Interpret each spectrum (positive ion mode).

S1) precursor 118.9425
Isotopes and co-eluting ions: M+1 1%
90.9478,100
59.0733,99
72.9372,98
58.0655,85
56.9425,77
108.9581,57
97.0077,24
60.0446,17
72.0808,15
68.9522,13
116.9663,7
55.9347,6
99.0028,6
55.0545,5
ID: Probably not a sample metabolite as such: iron adduct ion, FeCH3O3+. Confidence 0.97. RT = 318 s Collision energy 40.

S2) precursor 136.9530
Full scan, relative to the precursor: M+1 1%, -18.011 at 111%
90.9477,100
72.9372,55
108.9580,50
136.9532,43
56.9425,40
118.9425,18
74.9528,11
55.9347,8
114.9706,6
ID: Reads as inorganic or metal-containing ion. Confidence 0.80. RT = 319 s Collision energy 40.

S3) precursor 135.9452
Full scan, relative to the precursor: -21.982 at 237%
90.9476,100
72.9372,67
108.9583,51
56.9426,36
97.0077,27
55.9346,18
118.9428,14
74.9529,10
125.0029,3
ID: Reads as inorganic or metal-containing ion. Confidence 0.80. RT = 319 s Collision energy 40.

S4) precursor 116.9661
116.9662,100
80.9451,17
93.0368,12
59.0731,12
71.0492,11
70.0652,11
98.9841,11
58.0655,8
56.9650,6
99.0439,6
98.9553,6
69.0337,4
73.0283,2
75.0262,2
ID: Reads as inorganic or metal-containing ion. This scan alone may not settle the call. Confidence 0.78. RT = 321 s Collision energy 40.

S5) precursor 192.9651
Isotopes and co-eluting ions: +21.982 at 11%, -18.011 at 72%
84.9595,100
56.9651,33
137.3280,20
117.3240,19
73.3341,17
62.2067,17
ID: Probably not a sample metabolite as such: calcium adduct ion, CaC3H5O7+. This scan alone may not settle the call. Confidence 0.87. RT = 321 s Collision energy 40.

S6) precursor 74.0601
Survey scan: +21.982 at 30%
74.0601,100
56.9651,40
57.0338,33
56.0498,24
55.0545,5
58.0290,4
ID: C3H8NO+; most likely C3H7NO as [M+H]+. No structure assigned. Confidence 0.97. RT = 322 s Collision energy 40.
Chance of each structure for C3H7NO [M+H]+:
  43% Aminoacetone, CC(=O)CN
  4% Propanamide, CCC(N)=O
  3% 3-Aminopropanal, NCCC=O
  50% other
Annotated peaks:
  m/z 74.0601 precursor
  m/z 58.0290 C2H4NO+ (loss of CH4)
  m/z 57.0338 C3H5O+ (loss of NH3)
  m/z 56.0498 C3H6N+ (loss of H2O)

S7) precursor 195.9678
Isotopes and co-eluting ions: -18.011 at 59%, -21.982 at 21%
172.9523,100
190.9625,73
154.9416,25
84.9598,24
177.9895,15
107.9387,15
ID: Reads as inorganic or metal-containing ion. Confidence 0.80. RT = 322 s Collision energy 40.

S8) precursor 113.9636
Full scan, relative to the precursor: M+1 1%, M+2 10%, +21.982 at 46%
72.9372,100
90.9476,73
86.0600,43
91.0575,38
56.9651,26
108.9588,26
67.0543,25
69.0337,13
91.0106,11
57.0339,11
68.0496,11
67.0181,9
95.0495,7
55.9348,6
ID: Unknown. RT = 323 s Collision energy 40.

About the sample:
Species: Canis lupus familiaris
Mass spectrometer: Thermo Q Exactive Orbitrap
Run details: material: serum; chromatography: Reversed phase; ACE Excel 2 C18-PFP (100 x 2.1mm, 2um)
Title: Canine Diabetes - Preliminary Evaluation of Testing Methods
